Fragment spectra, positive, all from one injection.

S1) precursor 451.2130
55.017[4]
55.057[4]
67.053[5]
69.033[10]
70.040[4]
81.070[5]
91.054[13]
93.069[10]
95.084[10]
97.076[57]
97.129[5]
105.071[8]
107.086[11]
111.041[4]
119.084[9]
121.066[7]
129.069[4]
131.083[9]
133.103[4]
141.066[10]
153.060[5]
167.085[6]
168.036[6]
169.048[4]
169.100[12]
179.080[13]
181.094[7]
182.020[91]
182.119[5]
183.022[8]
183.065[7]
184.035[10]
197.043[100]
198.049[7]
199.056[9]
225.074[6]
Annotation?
By mass alone: 107.086 C8H11+, 105.071 C8H9+, 97.076 C5H9N2+, 91.054 C7H7+. Retention time: 38.8 min.

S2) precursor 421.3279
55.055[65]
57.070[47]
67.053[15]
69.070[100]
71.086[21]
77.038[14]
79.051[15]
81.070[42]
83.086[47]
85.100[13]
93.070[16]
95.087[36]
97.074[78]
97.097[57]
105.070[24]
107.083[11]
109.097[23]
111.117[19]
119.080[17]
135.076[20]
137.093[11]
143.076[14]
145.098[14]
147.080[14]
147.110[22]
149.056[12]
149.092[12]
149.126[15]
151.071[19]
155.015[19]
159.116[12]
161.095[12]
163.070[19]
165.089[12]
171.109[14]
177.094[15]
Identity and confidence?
By mass alone: 159.116 C12H15+, 149.126 C6H17N2O2+, 119.080 C4H11N2O2+, 111.117 C8H15+, 105.070 C8H9+, 93.070 C7H9+, 85.100 C6H13+, 83.086 C6H11+, 81.070 C6H9+, 77.038 C6H5+, 71.086 C5H11+, 69.070 C5H9+, 57.070 C4H9+, 55.055 C4H7+. Retention time: 38.9 min.

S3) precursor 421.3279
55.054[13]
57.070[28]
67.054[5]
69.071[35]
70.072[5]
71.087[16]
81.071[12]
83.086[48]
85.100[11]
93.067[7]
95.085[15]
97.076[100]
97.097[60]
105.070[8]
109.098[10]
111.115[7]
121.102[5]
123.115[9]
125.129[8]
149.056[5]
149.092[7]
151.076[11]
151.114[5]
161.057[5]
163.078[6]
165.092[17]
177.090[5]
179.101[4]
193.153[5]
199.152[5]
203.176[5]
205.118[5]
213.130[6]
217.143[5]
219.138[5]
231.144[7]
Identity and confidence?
Ion formula C26H45O4+; adduct and structure open. This scan alone may not settle the call. Much of the strong signal is not assigned to this ion. Retention time: 38.8 min.

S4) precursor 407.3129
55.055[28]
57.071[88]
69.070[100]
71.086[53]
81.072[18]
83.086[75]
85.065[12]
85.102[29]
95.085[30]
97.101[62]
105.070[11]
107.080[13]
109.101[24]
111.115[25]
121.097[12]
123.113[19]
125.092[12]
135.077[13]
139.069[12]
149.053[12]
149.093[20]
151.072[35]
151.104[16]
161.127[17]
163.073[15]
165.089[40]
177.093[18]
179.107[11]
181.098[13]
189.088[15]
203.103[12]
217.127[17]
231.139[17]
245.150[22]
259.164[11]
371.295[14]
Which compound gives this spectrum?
Best ion formula, uncertain: C25H43O4+. Retention time: 38.9 min.

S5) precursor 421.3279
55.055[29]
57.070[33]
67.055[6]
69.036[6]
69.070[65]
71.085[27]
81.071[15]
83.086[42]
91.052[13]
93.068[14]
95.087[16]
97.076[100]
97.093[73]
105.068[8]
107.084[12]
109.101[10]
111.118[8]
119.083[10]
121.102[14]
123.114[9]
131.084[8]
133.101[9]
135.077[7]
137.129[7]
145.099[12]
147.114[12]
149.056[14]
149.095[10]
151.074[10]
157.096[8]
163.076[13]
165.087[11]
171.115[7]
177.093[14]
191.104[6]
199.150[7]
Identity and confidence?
Ion C26H45O4+, likely [M+H]+ of C26H44O4; structure open. This scan alone may not settle the call. (p = 0.81). Retention time: 38.8 min.
Fragment ions: m/z 55.055 C4H7+; m/z 57.070 C4H9+; m/z 67.055 C5H7+; m/z 69.070 C5H9+; m/z 71.085 C5H11+; m/z 81.071 C6H9+; m/z 83.086 C6H11+; m/z 107.084 C8H11+; m/z 109.101 C8H13+; m/z 121.102 C9H13+; m/z 131.084 C10H11+; m/z 133.101 C10H13+; m/z 145.099 C11H13+; m/z 149.095 C10H13O+; m/z 151.074 C9H11O2+; m/z 163.076 C10H11O2+; m/z 171.115 C13H15+; m/z 191.104 C12H15O2+

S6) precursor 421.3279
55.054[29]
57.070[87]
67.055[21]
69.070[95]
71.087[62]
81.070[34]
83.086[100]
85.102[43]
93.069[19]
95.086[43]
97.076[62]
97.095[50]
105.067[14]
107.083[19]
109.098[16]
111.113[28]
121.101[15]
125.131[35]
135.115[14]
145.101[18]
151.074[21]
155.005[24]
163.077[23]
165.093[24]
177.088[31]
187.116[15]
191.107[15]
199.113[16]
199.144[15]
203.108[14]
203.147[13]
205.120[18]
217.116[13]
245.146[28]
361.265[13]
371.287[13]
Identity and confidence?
Ion formula C26H45O4+; adduct and structure open. This scan alone may not settle the call. Retention time: 38.9 min.

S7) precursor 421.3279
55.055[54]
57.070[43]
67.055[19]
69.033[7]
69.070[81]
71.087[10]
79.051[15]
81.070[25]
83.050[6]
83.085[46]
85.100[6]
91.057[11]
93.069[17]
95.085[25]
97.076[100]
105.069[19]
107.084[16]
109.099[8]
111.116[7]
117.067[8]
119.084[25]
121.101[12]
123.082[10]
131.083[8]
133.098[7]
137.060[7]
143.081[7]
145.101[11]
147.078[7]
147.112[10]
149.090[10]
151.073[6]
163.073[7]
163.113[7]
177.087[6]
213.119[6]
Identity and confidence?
Ion C26H45O4+, likely [M+H]+ of C26H44O4; structure open. (p = 0.85). Retention time: 38.8 min.
Fragment ions: m/z 55.055 C4H7+; m/z 57.070 C4H9+; m/z 69.033 C4H5O+; m/z 69.070 C5H9+; m/z 81.070 C6H9+; m/z 83.085 C6H11+; m/z 85.100 C6H13+; m/z 93.069 C7H9+; m/z 95.085 C7H11+; m/z 105.069 C8H9+; m/z 111.116 C8H15+; m/z 119.084 C9H11+; m/z 121.101 C9H13+; m/z 137.060 C8H9O2+; m/z 145.101 C11H13+

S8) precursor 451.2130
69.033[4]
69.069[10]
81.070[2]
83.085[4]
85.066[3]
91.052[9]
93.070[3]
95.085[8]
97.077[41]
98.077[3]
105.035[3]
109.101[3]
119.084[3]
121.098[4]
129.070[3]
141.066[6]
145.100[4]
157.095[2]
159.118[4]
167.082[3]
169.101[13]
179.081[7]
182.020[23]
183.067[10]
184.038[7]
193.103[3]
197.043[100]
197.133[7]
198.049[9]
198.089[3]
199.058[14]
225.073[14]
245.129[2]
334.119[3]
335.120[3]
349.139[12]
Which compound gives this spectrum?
By mass alone: 169.101 C13H13+, 97.077 C5H9N2+, 95.085 C7H11+, 69.069 C5H9+. Retention time: 38.8 min.

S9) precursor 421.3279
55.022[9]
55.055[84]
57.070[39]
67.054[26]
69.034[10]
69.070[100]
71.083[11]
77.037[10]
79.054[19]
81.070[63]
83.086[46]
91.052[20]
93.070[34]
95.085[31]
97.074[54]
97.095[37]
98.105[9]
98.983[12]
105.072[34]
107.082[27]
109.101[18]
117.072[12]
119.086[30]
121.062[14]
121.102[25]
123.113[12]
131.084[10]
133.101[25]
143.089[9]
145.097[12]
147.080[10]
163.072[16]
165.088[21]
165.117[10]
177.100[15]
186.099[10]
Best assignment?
Ion C26H45O4+, likely [M+H]+ of C26H44O4; structure open. (p = 0.85). Retention time: 38.9 min.
Fragment ions: m/z 55.055 C4H7+; m/z 57.070 C4H9+; m/z 67.054 C5H7+; m/z 69.070 C5H9+; m/z 79.054 C6H7+; m/z 81.070 C6H9+; m/z 83.086 C6H11+; m/z 93.070 C7H9+; m/z 95.085 C7H11+; m/z 109.101 C8H13+; m/z 119.086 C9H11+; m/z 121.102 C9H13+; m/z 131.084 C10H11+; m/z 133.101 C10H13+; m/z 147.080 C10H11O+

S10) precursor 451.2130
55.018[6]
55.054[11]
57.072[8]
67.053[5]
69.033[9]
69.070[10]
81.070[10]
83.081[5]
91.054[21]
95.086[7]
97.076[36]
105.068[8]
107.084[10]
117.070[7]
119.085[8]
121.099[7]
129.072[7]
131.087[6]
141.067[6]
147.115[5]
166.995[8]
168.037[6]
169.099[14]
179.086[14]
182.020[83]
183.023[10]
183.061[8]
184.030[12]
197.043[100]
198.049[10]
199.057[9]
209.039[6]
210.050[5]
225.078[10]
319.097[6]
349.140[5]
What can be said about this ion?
By mass alone: 119.085 C9H11+, 117.070 C9H9+, 97.076 C5H9N2+, 91.054 C7H7+, 81.070 C6H9+, 69.070 C5H9+, 55.054 C4H7+, 55.018 C3H3O+. Often a marker: 91.054 (benzyl or tropylium); isomers are possible. Retention time: 38.8 min.

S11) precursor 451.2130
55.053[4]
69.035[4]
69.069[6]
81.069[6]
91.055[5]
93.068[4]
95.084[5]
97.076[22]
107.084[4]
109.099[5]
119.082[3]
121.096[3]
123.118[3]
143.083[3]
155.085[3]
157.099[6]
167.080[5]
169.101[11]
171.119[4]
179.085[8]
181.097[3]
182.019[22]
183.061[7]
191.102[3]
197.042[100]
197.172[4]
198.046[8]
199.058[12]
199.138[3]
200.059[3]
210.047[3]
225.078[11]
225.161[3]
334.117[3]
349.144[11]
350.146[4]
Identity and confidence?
By mass alone: 169.101 C13H13+, 97.076 C5H9N2+, 91.055 C7H7+, 81.069 C6H9+, 69.069 C5H9+. Retention time: 38.7 min.

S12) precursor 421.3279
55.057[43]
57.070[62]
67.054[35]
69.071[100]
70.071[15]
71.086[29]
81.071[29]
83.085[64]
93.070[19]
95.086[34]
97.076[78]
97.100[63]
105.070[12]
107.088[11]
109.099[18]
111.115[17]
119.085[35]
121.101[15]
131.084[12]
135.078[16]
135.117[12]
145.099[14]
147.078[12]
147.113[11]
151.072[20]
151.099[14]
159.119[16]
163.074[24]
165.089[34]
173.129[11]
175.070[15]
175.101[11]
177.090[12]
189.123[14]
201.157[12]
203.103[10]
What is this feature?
Ion C26H45O4+, likely [M+H]+ of C26H44O4; structure open. This scan alone may not settle the call. (p = 0.79). Retention time: 38.8 min.
Fragment ions: m/z 57.070 C4H9+; m/z 67.054 C5H7+; m/z 71.086 C5H11+; m/z 81.071 C6H9+; m/z 83.085 C6H11+; m/z 93.070 C7H9+; m/z 95.086 C7H11+; m/z 97.100 C7H13+; m/z 105.070 C8H9+; m/z 111.115 C8H15+; m/z 119.085 C9H11+; m/z 121.101 C9H13+; m/z 131.084 C10H11+; m/z 135.117 C10H15+; m/z 163.074 C10H11O2+; m/z 165.089 C10H13O2+; m/z 177.090 C11H13O2+

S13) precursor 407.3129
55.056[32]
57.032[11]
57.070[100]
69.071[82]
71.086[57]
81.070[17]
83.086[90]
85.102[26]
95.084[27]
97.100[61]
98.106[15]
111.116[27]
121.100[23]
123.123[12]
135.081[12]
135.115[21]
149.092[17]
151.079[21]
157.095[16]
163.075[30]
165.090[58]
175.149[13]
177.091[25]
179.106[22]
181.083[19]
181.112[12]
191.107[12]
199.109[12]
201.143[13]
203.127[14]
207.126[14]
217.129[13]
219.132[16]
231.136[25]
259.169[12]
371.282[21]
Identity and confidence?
Best ion formula, uncertain: C25H43O4+. (p = 0.69). Retention time: 38.8 min.
Fragment ions: m/z 57.032 C3H5O+; m/z 57.070 C4H9+; m/z 69.071 C5H9+; m/z 71.086 C5H11+; m/z 81.070 C6H9+; m/z 83.086 C6H11+; m/z 85.102 C6H13+; m/z 97.100 C7H13+; m/z 111.116 C8H15+; m/z 121.100 C9H13+; m/z 135.115 C10H15+; m/z 163.075 C10H11O2+; m/z 165.090 C10H13O2+; m/z 177.091 C11H13O2+; m/z 179.106 C11H15O2+; m/z 191.107 C12H15O2+; m/z 203.127 C10H19O4+

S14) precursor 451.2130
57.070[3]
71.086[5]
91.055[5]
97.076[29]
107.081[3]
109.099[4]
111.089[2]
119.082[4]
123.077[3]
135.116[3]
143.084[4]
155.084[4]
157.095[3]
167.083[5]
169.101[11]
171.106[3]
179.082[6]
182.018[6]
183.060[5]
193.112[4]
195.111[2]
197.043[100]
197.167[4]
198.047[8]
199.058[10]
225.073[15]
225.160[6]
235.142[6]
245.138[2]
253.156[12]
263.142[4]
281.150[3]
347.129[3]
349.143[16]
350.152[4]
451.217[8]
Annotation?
By mass alone: 169.101 C13H13+, 97.076 C5H9N2+. Retention time: 38.8 min.

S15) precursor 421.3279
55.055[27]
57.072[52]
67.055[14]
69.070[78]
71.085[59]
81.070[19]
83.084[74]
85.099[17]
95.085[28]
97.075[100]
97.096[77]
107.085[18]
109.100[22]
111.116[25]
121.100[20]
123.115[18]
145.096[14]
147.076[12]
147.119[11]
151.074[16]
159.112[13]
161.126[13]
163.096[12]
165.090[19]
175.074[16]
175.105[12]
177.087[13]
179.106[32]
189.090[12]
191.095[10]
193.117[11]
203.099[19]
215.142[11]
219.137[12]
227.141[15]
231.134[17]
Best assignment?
Ion C26H45O4+, likely [M+H]+ of C26H44O4; structure open. This scan alone may not settle the call. (p = 0.79). Retention time: 38.8 min.
Fragment ions: m/z 55.055 C4H7+; m/z 67.055 C5H7+; m/z 69.070 C5H9+; m/z 71.085 C5H11+; m/z 81.070 C6H9+; m/z 95.085 C7H11+; m/z 107.085 C8H11+; m/z 109.100 C8H13+; m/z 111.116 C8H15+; m/z 121.100 C9H13+; m/z 123.115 C9H15+; m/z 151.074 C9H11O2+; m/z 163.096 C7H15O4+; m/z 165.090 C10H13O2+; m/z 175.074 C11H11O2+; m/z 179.106 C11H15O2+; m/z 189.090 C12H13O2+; m/z 215.142 C15H19O+; m/z 219.137 C14H19O2+; m/z 227.141 C16H19O+

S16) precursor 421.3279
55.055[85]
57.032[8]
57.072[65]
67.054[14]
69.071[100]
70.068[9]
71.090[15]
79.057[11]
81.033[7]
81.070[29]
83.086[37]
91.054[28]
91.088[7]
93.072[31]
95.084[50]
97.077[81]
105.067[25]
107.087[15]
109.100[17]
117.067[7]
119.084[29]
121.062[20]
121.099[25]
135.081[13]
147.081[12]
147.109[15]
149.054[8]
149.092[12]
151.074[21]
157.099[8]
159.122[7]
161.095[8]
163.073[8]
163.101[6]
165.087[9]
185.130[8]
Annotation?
By mass alone: 159.122 C6H15N4O+, 109.100 C8H13+, 91.054 C7H7+, 81.070 C6H9+, 69.071 C5H9+, 67.054 C5H7+, 55.055 C4H7+. Often a marker: 91.054 (benzyl or tropylium); isomers are possible. Retention time: 38.8 min.

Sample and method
Organism: Sarcandra hainanensis
Acquired on: 6520B Q-TOF LC/MS
Preparation in this study: Plant extract analysed by UPLC-MS/MS on an Agilent 6520B Q-TOF in positive mode, with separate acquisitions for precursor ranges 200-400, 400-600 and 600-1000.
Material: plant extract
Title: UPLC-MS/MS data of Sarcandra hainanensis extract
